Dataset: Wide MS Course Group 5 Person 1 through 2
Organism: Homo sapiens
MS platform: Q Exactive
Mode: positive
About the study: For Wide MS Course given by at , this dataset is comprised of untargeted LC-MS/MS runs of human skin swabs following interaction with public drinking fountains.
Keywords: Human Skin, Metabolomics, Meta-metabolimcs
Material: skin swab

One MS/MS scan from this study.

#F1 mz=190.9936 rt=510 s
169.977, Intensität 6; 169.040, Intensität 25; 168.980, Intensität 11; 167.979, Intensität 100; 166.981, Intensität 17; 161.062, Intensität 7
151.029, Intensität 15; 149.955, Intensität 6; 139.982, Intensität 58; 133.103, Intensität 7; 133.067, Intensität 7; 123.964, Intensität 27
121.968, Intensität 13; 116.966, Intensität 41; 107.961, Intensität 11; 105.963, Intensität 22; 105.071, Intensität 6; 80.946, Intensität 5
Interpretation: Likely inorganic or metal-containing ion.
